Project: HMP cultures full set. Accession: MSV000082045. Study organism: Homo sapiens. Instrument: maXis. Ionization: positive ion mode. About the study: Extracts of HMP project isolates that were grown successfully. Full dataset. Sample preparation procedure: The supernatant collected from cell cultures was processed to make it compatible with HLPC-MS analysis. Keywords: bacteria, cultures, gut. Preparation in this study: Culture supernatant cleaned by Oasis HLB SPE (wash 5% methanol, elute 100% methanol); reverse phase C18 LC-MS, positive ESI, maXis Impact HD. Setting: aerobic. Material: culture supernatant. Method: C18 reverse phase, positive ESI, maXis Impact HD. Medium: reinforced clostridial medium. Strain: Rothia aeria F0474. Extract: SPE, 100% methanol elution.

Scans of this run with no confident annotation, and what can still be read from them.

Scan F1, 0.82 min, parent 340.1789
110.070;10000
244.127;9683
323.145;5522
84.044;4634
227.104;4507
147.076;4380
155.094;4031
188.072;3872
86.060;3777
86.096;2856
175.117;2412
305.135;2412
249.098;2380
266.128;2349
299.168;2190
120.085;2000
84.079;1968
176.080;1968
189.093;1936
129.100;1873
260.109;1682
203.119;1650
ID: Tentatively Alogliptin, Cn1c(=O)cc(N2CCCC(N)C2)n(Cc2ccccc2C#N)c1=O (C18H21N5O2, [M+H]+). A better scan would help confirm this.
Structure candidates for C18H21N5O2 [M+H]+, most likely first: Alogliptin, Cn1c(=O)cc(N2CCCC(N)C2)n(Cc2ccccc2C#N)c1=O 51%; other 49%
Assigned peaks: 84.044 = C4H6NO+; 86.060 = C4H8NO+; 86.096 = C5H12N+; 110.070 = C5H8N3+; 175.117 = C6H15N4O2+; 176.080 = C9H10N3O+; 227.104 = C13H13N3O+•; 249.098 = C14H11N5+•; 266.128 = C16H16N3O+

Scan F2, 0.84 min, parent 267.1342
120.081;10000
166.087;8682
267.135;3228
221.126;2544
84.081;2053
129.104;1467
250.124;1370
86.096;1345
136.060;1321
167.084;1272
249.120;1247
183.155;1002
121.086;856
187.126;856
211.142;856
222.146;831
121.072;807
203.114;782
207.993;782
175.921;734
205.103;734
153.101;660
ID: Tentatively H-Thr-Phe-OH, CC(O)C(N)C(=O)NC(Cc1ccccc1)C(=O)O or a related isomer (C13H18N2O4, [M+H]+). Class: Carboxylic acids and derivatives.
Structure candidates for C13H18N2O4 [M+H]+, most likely first: H-Thr-Phe-OH, CC(O)C(N)C(=O)NC(Cc1ccccc1)C(=O)O 26%; other 74%
Assigned peaks: 84.081 = C5H10N+; 86.096 = C5H12N+; 136.060 = C4H10NO4+; 153.101 = C8H13N2O+; 166.087 = C9H12NO2+; 211.142 = C11H19N2O2+; 267.135 = C13H19N2O4+ (precursor)

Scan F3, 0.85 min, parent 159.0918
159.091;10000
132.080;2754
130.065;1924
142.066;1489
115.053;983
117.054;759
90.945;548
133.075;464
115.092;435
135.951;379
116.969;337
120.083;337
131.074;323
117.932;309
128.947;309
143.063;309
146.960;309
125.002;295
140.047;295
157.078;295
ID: Likely formula C10H10N2 ([M+H]+, ion C10H11N2+). A better scan would help confirm this.
Structure candidates for C10H10N2 [M+H]+, most likely first: 1,5-Naphthalenediamine, Nc1cccc2c(N)cccc12 32%; other 68%
Assigned peaks: 115.053 = C9H7+; 130.065 = C9H8N+; 132.080 = C9H10N+; 133.075 = C8H9N2+; 142.066 = C10H8N+; 159.091 = C10H11N2+ (precursor)

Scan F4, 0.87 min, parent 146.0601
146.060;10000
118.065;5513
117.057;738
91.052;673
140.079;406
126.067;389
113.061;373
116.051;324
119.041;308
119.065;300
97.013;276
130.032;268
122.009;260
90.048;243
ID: Composition C9H8NO+; not identified further. A better scan would help confirm this.
Assigned peaks: 117.057 = C8H7N+•; 118.065 = C8H8N+; 146.060 = C9H8NO+ (precursor)

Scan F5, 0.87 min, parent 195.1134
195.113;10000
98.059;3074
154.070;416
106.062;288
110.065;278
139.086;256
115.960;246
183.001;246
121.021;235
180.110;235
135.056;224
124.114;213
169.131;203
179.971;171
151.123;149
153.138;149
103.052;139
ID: Composition C10H15N2O2+; not identified further. A better scan would help confirm this.
Assigned peaks: 98.059 = C5H8NO+; 135.056 = C7H7N2O+; 139.086 = C7H11N2O+; 151.123 = C9H15N2+; 195.113 = C10H15N2O2+ (precursor)

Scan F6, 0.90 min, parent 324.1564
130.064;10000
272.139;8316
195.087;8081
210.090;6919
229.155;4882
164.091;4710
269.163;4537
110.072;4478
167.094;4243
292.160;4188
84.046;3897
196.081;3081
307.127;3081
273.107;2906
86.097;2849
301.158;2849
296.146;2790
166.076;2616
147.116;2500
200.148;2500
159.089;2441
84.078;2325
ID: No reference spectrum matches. No formula scored well. Losses from the precursor: NH3 to 307.127. Fragments with one fitting formula: 86.097 C5H12N+. Possible markers: 86.097 (leucine or isoleucine immonium).

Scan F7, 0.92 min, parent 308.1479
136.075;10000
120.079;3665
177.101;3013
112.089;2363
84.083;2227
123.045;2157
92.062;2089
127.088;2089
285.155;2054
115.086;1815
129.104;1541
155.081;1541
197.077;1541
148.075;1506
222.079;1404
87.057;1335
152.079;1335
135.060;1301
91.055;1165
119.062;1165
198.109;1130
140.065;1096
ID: Composition C16H22NO5+; not identified further. A better scan would help confirm this.

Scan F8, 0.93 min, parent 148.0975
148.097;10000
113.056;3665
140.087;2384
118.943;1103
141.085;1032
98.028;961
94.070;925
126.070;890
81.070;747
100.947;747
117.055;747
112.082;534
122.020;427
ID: Tentative composition C6H14NO3+. A better scan would help confirm this.

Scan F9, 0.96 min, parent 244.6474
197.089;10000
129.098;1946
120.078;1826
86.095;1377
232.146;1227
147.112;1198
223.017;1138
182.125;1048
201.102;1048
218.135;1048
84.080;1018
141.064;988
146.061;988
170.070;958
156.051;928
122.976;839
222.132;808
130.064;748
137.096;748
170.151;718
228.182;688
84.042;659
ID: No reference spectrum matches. No formula scored well.

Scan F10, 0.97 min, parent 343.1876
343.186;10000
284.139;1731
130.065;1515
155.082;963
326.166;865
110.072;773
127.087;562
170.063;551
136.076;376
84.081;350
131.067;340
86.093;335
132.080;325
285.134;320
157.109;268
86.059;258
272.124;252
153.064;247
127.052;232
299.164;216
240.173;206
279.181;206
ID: Tentatively NC(N)=NCCCC1NC(=O)C(Cc2c[nH]c3ccccc23)NC1=O or a related isomer (C17H22N6O2, [M+H]+). Class: Indoles and derivatives. A better scan would help confirm this.
Structure candidates for C17H22N6O2 [M+H]+, most likely first: NC(N)=NCCCC1NC(=O)C(Cc2c[nH]c3ccccc23)NC1=O 57%; other 43%
Assigned peaks: 84.081 = C5H10N+; 127.087 = C6H11N2O+; 130.065 = C9H8N+; 132.080 = C9H10N+; 136.076 = C8H10NO+; 153.064 = C5H7N5O+•; 155.082 = C7H11N2O2+; 157.109 = C6H13N4O+; 284.139 = C16H18N3O2+; 285.134 = C15H17N4O2+; 343.186 = C17H23N6O2+ (precursor)

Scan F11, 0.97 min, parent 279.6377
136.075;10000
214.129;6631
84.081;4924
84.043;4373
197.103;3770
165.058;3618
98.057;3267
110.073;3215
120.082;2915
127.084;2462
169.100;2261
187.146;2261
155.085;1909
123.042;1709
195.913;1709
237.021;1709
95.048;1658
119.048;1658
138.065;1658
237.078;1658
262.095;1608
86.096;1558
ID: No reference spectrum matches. No formula scored well.

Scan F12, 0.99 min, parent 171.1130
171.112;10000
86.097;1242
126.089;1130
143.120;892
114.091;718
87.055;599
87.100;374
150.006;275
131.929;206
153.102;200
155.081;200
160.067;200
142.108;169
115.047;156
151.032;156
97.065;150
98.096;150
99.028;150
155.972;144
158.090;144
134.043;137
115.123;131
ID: Composition C8H15N2O2+; not identified further. A better scan would help confirm this.

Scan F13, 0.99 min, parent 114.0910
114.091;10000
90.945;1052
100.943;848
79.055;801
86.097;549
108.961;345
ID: Composition C6H12NO+; not identified further.

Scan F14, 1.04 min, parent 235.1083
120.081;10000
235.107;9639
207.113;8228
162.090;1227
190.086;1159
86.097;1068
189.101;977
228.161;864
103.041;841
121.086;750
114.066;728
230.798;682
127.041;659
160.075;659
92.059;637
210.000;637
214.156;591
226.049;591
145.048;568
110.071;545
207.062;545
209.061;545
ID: Tentatively CYCLO(-PHE-SER), O=C1NC(Cc2ccccc2)C(=O)NC1CO or a related isomer (C12H14N2O3, [M+H]+). Class: Carboxylic acids and derivatives.
Structure candidates for C12H14N2O3 [M+H]+, most likely first: CYCLO(-PHE-SER), O=C1NC(Cc2ccccc2)C(=O)NC1CO 67%; other 33%
Assigned peaks: 160.075 = C10H10NO+; 162.090 = C10H12NO+; 189.101 = C11H13N2O+; 190.086 = C11H12NO2+; 207.113 = C11H15N2O2+; 235.107 = C12H15N2O3+ (precursor)

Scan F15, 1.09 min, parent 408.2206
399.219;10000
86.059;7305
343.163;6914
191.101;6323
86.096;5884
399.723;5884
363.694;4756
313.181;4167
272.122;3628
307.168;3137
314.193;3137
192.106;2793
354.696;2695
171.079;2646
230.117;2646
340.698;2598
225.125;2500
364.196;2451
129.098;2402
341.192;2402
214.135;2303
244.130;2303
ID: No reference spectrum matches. No formula scored well. Fragments with one fitting formula: 86.096 C5H12N+, 86.059 C4H8NO+. Possible markers: 86.096 (leucine or isoleucine immonium).

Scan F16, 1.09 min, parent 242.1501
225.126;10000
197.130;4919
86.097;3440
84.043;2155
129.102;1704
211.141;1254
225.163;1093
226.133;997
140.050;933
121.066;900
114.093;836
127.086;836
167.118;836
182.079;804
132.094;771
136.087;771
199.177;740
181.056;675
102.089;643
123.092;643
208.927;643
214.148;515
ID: Composition C11H20N3O3+; not identified further. A better scan would help confirm this.

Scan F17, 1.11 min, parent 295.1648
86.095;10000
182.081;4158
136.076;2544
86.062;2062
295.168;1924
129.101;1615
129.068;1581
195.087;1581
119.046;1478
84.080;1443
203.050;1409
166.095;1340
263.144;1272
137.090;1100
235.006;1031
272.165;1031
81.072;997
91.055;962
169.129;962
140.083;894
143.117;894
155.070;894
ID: Tentatively H-Leu-Tyr-OH, CC(C)CC(N)C(=O)NC(Cc1ccc(O)cc1)C(=O)O or a related isomer (C15H22N2O4, [M+H]+). Class: Carboxylic acids and derivatives.
Structure candidates for C15H22N2O4 [M+H]+, most likely first: H-Leu-Tyr-OH, CC(C)CC(N)C(=O)NC(Cc1ccc(O)cc1)C(=O)O 21%; Ile-Tyr, CCC(C)C(N)C(=O)NC(Cc1ccc(O)cc1)C(=O)O 4%; other 75%
Assigned peaks: 84.080 = C5H10N+; 86.095 = C5H12N+; 129.101 = C6H13N2O+; 136.076 = C8H10NO+; 143.117 = C7H15N2O+; 155.070 = C8H11O3+; 182.081 = C9H12NO3+; 195.087 = C10H13NO3+•; 295.168 = C15H23N2O4+ (precursor)

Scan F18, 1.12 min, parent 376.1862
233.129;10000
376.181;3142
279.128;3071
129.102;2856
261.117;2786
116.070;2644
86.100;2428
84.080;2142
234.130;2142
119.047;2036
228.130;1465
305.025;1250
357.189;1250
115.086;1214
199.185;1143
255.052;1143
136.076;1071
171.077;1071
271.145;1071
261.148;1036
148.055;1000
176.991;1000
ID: Tentatively Pro-Tyr-Pro, O=C(NC(Cc1ccc(O)cc1)C(=O)N1CCCC1C(=O)O)C1CCCN1 or a related isomer (C19H25N3O5, [M+H]+). A better scan would help confirm this.
Structure candidates for C19H25N3O5 [M+H]+, most likely first: Pro-Tyr-Pro, O=C(NC(Cc1ccc(O)cc1)C(=O)N1CCCC1C(=O)O)C1CCCN1 55%; Tyr-Pro-Pro, NC(Cc1ccc(O)cc1)C(=O)N1CCCC1C(=O)N1CCCC1C(=O)O 3%; other 42%
Assigned peaks: 84.080 = C5H10N+; 115.086 = C5H11N2O+; 116.070 = C5H10NO2+; 119.047 = C6H5N3+•; 129.102 = C6H13N2O+; 136.076 = C8H10NO+; 171.077 = C7H11N2O3+; 233.129 = C13H17N2O2+; 261.148 = C16H21O3+; 271.145 = C16H19N2O2+; 376.181 = C19H26N3O5+ (precursor)

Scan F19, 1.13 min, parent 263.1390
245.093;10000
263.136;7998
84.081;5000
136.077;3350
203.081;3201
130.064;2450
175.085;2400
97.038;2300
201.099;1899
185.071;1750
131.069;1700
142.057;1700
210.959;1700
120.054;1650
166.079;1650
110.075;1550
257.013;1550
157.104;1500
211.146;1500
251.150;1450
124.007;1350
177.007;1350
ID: Tentative composition C14H19N2O3+. A better scan would help confirm this.

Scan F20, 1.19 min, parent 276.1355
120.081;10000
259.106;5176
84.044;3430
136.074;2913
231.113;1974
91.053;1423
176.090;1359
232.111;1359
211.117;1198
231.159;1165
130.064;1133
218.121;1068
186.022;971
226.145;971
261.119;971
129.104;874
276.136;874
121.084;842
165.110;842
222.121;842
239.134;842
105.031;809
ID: Likely formula C14H17N3O3 ([M+H]+, ion C14H18N3O3+). A better scan would help confirm this.
Assigned peaks: 84.044 = C4H6NO+; 91.053 = C7H7+; 130.064 = C9H8N+; 231.113 = C13H15N2O2+; 259.106 = C14H15N2O3+; 276.136 = C14H18N3O3+ (precursor)

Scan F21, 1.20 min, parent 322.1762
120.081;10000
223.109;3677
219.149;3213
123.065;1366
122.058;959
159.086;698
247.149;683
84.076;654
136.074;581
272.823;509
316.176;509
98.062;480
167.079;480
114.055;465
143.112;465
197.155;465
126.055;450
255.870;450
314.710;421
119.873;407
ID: Likely formula C16H23N3O4 ([M+H]+, ion C16H24N3O4+).
Structure candidates for C16H23N3O4 [M+H]+, most likely first: Phe-Val-Gly, CC(C)C(NC(=O)C(N)Cc1ccccc1)C(=O)NCC(=O)O 18%; Phe-Gly-Val, CC(C)C(NC(=O)CNC(=O)C(N)Cc1ccccc1)C(=O)O 4%; Val-Phe-Gly, CC(C)C(N)C(=O)NC(Cc1ccccc1)C(=O)NCC(=O)O 4%; other 74%
Assigned peaks: 114.055 = C5H8NO2+; 123.065 = C4H11O4+; 126.055 = C6H8NO2+; 136.074 = C8H10NO+; 219.149 = C13H19N2O+; 223.109 = C14H13N3+•

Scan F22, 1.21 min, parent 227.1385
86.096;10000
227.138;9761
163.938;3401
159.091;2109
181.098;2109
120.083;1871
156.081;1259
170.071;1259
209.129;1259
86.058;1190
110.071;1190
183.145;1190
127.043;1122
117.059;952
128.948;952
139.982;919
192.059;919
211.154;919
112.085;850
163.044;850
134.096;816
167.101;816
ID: Tentative composition C11H19N2O3+. Class: Carboxylic acids and derivatives.
Assigned peaks: 86.096 = C5H12N+; 134.096 = C9H12N+; 156.081 = C11H10N+; 159.091 = C10H11N2+; 209.129 = C11H17N2O2+; 227.138 = C11H19N2O3+ (precursor)
